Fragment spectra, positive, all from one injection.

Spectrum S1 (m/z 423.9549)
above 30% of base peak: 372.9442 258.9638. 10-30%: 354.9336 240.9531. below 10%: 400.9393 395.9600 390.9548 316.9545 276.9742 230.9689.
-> Likely inorganic or metal-containing ion. Estimated probability 0.80. tR 35 s.

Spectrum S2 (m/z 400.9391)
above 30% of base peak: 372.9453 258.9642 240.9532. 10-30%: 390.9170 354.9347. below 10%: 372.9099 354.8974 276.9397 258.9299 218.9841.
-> Likely inorganic or metal-containing ion. Estimated probability 0.80. tR 36 s.

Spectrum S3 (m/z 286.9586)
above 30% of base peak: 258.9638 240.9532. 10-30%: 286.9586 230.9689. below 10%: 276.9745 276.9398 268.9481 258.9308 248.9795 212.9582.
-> Likely inorganic or metal-containing ion. Estimated probability 0.80. tR 36 s.

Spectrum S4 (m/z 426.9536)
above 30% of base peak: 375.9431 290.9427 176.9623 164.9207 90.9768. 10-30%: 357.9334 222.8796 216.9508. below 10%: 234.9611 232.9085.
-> Likely inorganic or metal-containing ion. Estimated probability 0.80. tR 36 s.

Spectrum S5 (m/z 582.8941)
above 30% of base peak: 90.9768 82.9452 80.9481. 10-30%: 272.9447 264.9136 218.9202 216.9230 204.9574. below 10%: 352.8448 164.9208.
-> Likely inorganic or metal-containing ion. Estimated probability 0.80. tR 37 s.

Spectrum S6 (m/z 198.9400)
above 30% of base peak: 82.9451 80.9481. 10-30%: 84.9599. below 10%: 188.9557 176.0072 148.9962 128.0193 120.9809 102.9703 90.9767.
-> Likely inorganic or metal-containing ion. Estimated probability 0.80. tR 37 s.

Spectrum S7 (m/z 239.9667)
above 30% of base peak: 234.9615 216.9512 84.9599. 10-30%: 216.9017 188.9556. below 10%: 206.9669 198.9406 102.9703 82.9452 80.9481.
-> Likely inorganic or metal-containing ion. Estimated probability 0.80. tR 37 s.

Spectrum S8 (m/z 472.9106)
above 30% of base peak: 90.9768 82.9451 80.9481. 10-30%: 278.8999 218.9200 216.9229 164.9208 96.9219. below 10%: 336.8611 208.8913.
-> Likely inorganic or metal-containing ion. Estimated probability 0.80. tR 37 s.

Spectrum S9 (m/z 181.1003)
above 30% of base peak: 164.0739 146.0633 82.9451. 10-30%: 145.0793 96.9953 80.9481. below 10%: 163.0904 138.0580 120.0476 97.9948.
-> Mass differences fit NH3 to 164.0739, H2O + NH3 to 146.0633, 2 H2O to 145.0793. tR 38 s.

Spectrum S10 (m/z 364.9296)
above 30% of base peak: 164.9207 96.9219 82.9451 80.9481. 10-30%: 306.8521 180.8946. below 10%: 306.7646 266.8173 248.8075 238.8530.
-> Likely inorganic or metal-containing ion. Estimated probability 0.80. tR 38 s.

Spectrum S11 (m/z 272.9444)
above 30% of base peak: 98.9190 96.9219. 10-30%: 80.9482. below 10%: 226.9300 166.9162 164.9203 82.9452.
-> Likely inorganic or metal-containing ion. Estimated probability 0.80. tR 38 s.

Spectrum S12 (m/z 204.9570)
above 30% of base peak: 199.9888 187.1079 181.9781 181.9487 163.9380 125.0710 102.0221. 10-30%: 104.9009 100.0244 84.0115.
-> Likely inorganic or metal-containing ion. This scan alone may not settle the call. Estimated probability 0.78. tR 38 s.

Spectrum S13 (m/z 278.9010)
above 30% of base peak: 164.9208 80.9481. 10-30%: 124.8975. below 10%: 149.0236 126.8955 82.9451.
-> Likely inorganic or metal-containing ion. Estimated probability 0.80. tR 39 s.

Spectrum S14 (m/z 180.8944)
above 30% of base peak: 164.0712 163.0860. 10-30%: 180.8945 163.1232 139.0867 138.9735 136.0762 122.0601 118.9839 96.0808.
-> No confident match or formula. tR 39 s.

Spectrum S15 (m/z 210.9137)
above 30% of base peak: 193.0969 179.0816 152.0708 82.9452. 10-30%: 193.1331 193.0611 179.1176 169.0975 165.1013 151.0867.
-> Unknown. tR 40 s.

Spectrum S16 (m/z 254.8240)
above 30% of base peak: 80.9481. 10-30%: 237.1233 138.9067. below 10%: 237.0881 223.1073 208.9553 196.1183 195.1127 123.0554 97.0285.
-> Likely inorganic or metal-containing ion. Estimated probability 0.80. tR 40 s.

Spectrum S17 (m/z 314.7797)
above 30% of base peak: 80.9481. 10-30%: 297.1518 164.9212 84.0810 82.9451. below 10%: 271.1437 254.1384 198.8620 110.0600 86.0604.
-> Likely inorganic or metal-containing ion. This scan alone may not settle the call. Estimated probability 0.78. tR 41 s.

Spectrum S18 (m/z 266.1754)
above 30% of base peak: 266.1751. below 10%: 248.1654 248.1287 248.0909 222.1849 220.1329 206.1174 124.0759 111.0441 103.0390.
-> Best ion formula, uncertain: C15H24NO3+. Estimated probability 0.64. tR 42 s.
Assigned peaks: m/z 103.0390 C4H7O3+ | m/z 111.0441 C6H7O2+ | m/z 124.0759 C7H10NO+ | m/z 206.1174 C12H16NO2+ loss of C3H8O | m/z 220.1329 C13H18NO2+ loss of C2H6O | m/z 222.1849 C14H24NO+ loss of CO2 | m/z 248.1654 C15H22NO2+ loss of H2O | m/z 266.1751 precursor

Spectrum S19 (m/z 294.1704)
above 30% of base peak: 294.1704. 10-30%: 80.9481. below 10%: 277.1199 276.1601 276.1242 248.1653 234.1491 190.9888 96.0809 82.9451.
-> Ion formula C16H24NO4+; adduct and structure open. This scan alone may not settle the call. tR 43 s.

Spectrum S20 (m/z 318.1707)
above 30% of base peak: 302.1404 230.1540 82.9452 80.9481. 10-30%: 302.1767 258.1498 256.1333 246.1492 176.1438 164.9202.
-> Mass differences fit C2H4O2 to 258.1498. tR 44 s.

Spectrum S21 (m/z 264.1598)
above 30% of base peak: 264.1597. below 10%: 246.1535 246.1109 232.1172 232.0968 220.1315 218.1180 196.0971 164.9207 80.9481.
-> Best ion formula, uncertain: C15H22NO3+. This scan alone may not settle the call. tR 44 s.

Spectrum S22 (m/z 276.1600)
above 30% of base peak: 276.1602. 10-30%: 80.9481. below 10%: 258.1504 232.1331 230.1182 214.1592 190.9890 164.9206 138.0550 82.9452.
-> Best ion formula, uncertain: C16H22NO3+. tR 44 s.

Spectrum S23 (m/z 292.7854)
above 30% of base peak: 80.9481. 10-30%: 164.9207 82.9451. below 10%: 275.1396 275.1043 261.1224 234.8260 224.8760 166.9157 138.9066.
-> Likely inorganic or metal-containing ion. Estimated probability 0.80. tR 45 s.

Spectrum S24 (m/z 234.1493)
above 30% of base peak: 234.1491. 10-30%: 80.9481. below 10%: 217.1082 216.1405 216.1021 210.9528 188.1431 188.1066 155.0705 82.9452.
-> Best ion formula, uncertain: C14H20NO2+. This scan alone may not settle the call. tR 45 s.

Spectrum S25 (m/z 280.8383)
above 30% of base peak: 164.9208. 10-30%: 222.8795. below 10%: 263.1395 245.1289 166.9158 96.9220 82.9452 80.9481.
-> Likely inorganic or metal-containing ion. Estimated probability 0.80. tR 45 s.

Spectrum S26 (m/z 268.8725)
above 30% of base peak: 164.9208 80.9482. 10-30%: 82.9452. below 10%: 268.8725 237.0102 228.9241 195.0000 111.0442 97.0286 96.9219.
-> Likely inorganic or metal-containing ion. Estimated probability 0.80. tR 46 s.

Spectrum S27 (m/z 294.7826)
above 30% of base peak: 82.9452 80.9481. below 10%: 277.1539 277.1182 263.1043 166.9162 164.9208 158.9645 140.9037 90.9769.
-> Likely inorganic or metal-containing ion. Estimated probability 0.80. tR 46 s.

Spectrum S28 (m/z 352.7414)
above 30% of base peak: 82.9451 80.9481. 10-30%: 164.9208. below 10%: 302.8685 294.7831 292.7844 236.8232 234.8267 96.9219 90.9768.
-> Likely inorganic or metal-containing ion. Estimated probability 0.80. tR 46 s.

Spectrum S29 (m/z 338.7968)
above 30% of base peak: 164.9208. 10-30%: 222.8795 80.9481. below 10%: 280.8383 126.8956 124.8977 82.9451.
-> Likely inorganic or metal-containing ion. Estimated probability 0.80. tR 47 s.

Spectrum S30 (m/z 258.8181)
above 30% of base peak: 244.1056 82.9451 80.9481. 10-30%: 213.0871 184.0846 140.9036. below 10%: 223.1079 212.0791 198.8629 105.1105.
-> Likely inorganic or metal-containing ion. This scan alone may not settle the call. Estimated probability 0.78. tR 47 s.

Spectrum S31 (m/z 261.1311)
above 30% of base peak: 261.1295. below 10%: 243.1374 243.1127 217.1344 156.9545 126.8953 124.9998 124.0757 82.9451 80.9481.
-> Small ions: 124.0757 C7H10NO+. tR 48 s.

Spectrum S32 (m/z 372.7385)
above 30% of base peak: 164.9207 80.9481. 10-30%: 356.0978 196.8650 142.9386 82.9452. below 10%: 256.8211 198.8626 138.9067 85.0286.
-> Likely inorganic or metal-containing ion. Estimated probability 0.80. tR 48 s.

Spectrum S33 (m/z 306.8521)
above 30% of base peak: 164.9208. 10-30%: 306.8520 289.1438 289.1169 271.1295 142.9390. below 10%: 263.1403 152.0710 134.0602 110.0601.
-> Likely inorganic or metal-containing ion. This scan alone may not settle the call. Estimated probability 0.78. tR 48 s.

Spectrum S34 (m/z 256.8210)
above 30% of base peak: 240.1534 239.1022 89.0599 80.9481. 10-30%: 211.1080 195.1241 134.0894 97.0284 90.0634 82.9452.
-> Likely inorganic or metal-containing ion. This scan alone may not settle the call. Estimated probability 0.78. tR 49 s.

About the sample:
Source given for the study: Ocean Environmental Samples
Mass spectrometer: Q Exactive
Method: Q Exactive
Study: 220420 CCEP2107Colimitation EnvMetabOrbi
